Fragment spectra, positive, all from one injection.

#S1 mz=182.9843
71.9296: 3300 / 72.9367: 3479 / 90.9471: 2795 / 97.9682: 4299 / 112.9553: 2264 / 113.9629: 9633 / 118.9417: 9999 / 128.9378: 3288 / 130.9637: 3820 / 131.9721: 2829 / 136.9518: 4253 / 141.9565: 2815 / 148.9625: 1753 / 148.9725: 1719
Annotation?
Reads as inorganic or metal-containing ion. Confidence 0.80. Retention time: 12.4 min.

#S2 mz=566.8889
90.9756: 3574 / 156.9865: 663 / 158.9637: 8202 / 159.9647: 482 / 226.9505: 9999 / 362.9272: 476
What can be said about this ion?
Reads as inorganic or metal-containing ion. Confidence 0.80. Retention time: 12.0 min.

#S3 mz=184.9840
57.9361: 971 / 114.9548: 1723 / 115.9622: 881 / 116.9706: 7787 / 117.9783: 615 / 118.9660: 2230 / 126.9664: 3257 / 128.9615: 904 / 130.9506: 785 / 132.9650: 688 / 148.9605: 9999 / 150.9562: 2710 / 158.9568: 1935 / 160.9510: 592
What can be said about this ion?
Reads as inorganic or metal-containing ion. Confidence 0.80. Retention time: 12.2 min.

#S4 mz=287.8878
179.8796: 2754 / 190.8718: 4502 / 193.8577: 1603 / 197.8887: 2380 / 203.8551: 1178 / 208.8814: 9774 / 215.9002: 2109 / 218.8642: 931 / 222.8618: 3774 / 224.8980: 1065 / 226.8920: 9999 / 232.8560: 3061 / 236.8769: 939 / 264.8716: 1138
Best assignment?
Reads as inorganic or metal-containing ion. Confidence 0.80. Retention time: 12.4 min.

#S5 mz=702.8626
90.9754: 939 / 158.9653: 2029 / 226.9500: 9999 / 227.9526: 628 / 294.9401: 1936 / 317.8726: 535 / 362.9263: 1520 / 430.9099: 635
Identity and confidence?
Reads as salt cluster ion (C7H14O21P2Na9+). This scan alone may not settle the call. Confidence 0.71. Retention time: 11.8 min.

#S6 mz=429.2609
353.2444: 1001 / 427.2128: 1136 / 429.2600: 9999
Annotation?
Composition C24H38NaO5+; not identified further. This scan alone may not settle the call. Retention time: 4.9 min.

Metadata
Source: Homo sapiens
Acquired on: impact
Clinical group: Crohn's disease
Material: feces
Treatment: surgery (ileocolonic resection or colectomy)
Study: SEED Grants - IBD Fecal
Repository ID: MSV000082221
